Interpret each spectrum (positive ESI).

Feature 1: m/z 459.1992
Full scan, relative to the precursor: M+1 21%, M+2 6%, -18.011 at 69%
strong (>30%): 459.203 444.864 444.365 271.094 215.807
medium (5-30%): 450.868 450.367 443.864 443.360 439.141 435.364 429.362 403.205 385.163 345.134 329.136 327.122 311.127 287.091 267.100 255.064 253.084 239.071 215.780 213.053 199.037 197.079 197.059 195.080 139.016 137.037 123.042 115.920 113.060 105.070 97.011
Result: Likely formula C23H32O8 ([M+Na]+, ion C23H32NaO8+). Elutes at 87 s.

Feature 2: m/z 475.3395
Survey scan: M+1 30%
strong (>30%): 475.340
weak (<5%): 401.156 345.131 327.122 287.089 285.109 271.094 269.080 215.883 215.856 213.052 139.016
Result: The ion is C27H48NaO5+. Another ion of the same compound would help confirm this. Elutes at 80 s.

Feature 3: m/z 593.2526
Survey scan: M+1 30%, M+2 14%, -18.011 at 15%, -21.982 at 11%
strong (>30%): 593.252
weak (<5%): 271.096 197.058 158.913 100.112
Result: Tentative composition C27H47KNaO8S+. Another ion of the same compound would help confirm this. Elutes at 81 s.

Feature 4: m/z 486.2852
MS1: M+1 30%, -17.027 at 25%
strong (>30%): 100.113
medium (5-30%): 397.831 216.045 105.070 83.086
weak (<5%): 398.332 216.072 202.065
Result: Low-mass fragments fit 105.070 C8H9+, 100.113 C6H14N+, 83.086 C6H11+. Formula: undetermined. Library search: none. Elutes at 91 s.

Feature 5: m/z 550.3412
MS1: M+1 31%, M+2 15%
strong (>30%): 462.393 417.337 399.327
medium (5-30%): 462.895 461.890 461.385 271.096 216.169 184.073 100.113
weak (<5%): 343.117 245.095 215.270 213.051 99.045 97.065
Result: The ion is C27H52NO8S+. A better scan would help confirm this. Elutes at 82 s.

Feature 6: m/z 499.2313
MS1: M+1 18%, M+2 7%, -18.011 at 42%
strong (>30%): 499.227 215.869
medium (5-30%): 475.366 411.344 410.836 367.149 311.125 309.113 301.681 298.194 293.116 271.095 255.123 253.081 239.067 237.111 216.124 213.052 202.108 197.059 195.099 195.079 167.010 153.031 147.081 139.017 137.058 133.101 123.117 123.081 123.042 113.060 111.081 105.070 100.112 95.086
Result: Low-mass fragments fit 133.101 C10H13+, 123.117 C9H15+, 123.081 C8H11O+, 113.060 C6H9O2+, 111.081 C7H11O+, 105.070 C8H9+, 100.112 C6H14N+, 95.086 C7H11+. Formula: undetermined. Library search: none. Elutes at 91 s.

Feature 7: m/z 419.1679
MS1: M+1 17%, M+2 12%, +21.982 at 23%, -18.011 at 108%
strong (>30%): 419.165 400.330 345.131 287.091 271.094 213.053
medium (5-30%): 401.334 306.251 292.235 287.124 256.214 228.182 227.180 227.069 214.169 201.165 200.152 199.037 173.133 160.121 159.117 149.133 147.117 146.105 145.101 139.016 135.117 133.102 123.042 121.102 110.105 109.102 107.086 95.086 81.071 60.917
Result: Low-mass fragments fit 173.133 C13H17+, 159.117 C12H15+, 149.133 C11H17+, 147.117 C11H15+, 145.101 C11H13+, 135.117 C10H15+, 133.102 C10H13+, 121.102 C9H13+, 109.102 C8H13+, 107.086 C8H11+, 95.086 C7H11+, 81.071 C6H9+. Formula: undetermined. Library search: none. Elutes at 84 s.

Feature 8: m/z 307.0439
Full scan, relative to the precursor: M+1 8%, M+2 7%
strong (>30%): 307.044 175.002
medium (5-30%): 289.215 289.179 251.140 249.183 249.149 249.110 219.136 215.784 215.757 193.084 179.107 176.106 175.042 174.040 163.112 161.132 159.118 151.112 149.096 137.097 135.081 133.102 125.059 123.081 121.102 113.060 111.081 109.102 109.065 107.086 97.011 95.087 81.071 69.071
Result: Neutral losses: C5H8O4 to 175.002. Low-mass fragments fit 113.060 C6H9O2+, 109.065 C7H9O+, 95.087 C7H11+, 81.071 C6H9+, 69.071 C5H9+. Formula: undetermined. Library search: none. Elutes at 81 s.

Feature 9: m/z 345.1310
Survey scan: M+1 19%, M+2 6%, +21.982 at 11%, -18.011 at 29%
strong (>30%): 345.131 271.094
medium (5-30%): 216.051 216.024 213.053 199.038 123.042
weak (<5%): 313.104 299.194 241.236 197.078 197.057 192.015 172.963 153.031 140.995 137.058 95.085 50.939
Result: Tentative composition C17H22NaO6+. Elutes at 84 s.

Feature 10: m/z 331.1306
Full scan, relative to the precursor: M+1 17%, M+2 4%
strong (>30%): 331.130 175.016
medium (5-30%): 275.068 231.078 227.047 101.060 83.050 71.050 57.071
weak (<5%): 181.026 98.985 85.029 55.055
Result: Neutral losses: C4H8 to 275.068. Tentative formulas, best first: C15H24O6P+ (100% of fragment height); C20H20NaO3+ (100% of fragment height). If right, neutral C15H23O6P, [M+H]+. Assuming C15H24O6P+: fragments: 275.068 C11H16O6P+, 231.078 C10H16O4P+, 227.047 C10H12O4P+, 175.016 C6H8O4P+, 101.060 C5H9O2+, 83.050 C5H7O+, 71.050 C4H7O+, 57.071 C4H9+. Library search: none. Elutes at 91 s.

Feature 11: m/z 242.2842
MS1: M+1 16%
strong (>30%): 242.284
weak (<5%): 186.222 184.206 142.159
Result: [M]+ of C16H36N; best candidate, uncertain: Tetrabutylammonium, CCCC[N+](CCCC)(CCCC)CCCC. Likely class: Organonitrogen compounds. Estimated probability 0.54. Elutes at 88 s.
Possible structures for C16H36N [M]+ (probability): Tetrabutylammonium, CCCC[N+](CCCC)(CCCC)CCCC, p=0.54 | none of these, p=0.46
Peak assignments: 242.284: precursor | 186.222: C12H28N+ | 184.206: C12H26N+ | 142.159: C9H20N+

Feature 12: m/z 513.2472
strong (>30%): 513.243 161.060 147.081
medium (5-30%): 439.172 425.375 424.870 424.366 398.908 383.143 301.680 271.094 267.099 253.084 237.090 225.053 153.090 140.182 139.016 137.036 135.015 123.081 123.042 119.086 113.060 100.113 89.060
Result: Low-mass fragments fit 119.086 C9H11+, 113.060 C6H9O2+, 100.113 C6H14N+, 89.060 C4H9O2+. Formula: undetermined. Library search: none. The spectrum may be mixed. Elutes at 84 s.

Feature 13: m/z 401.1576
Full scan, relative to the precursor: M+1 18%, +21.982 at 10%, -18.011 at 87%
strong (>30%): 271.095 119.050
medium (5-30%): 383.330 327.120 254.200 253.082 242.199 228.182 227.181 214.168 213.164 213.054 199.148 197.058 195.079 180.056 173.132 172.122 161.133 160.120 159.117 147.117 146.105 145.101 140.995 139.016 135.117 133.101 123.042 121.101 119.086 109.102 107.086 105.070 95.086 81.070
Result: Tentative composition C20H26NaO7+. Estimated probability 0.84. Elutes at 85 s.
Peak assignments: 271.095: C14H16NaO4+ | 227.181: C17H23+ | 213.164: C16H21+ | 213.054: C11H10NaO3+ | 199.148: C15H19+ | 197.058: C11H10NaO2+ | 195.079: C12H12NaO+ | 161.133: C12H17+ | 159.117: C12H15+ | 147.117: C11H15+ | 145.101: C11H13+ | 135.117: C10H15+ | 133.101: C10H13+ | 123.042: C5H8NaO2+ | 121.101: C9H13+ | 119.086: C9H11+ | 119.050: C8H7O+ | 109.102: C8H13+ | 107.086: C8H11+ | 105.070: C8H9+ | 95.086: C7H11+ | 81.070: C6H9+

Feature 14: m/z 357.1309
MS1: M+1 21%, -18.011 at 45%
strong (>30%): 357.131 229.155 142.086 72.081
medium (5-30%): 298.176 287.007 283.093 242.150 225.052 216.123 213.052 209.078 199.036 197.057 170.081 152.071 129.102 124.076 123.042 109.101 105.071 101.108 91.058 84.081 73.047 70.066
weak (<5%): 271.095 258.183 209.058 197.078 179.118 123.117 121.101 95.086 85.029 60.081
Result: Low-mass fragments fit 124.076 C7H10NO+, 123.117 C9H15+, 121.101 C9H13+, 109.101 C8H13+, 105.071 C8H9+, 101.108 C5H13N2+, 95.086 C7H11+, 85.029 C4H5O2+, 84.081 C5H10N+, 72.081 C4H10N+, 70.066 C4H8N+, 60.081 C3H10N+. Often a marker: 84.081 (lysine or pipecolate immonium), 70.066 (proline immonium); isomers are possible. Tentative formulas, best first: C15H21N2O8+ (75% of fragment height). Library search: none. Elutes at 85 s.

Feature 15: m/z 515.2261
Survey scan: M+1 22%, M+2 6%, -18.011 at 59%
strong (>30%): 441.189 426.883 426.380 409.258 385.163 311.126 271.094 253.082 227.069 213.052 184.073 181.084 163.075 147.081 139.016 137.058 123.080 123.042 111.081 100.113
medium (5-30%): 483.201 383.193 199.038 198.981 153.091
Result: Neutral losses: CH4O to 483.201. Low-mass fragments fit 111.081 C7H11O+, 100.113 C6H14N+. Formula: undetermined. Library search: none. Elutes at 88 s.

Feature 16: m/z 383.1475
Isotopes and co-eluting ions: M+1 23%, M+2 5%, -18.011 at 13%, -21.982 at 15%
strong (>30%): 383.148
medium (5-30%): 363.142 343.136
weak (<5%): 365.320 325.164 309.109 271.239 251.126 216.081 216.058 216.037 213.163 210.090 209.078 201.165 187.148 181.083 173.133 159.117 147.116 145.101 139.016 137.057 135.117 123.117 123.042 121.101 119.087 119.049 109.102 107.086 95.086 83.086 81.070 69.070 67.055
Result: Tentative composition C20H24NaO6+. Another ion of the same compound would help confirm this. Elutes at 77 s.

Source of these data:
Sample origin: Danio rerio
Acquired on: Thermo Q Exactive HF-X Orbitrap
Study design: Lipidomics of skeletal muscle from zebrafish lacking Tango2, a gene mutated in human episodic rhabdomyolysis, compared with wild-type siblings. The study asks how Tango2 deficiency alters glycerolipid composition at the basal state.
Sample: time: 4 weeks; material: muscle; genotype: tango2 mutant; method: reversed phase C18, positive/negative switching, lipidomics; chromatography: Reversed phase; ACQUITY UPLC BEH C18 (100 x 2.1mm,1.7um)
Data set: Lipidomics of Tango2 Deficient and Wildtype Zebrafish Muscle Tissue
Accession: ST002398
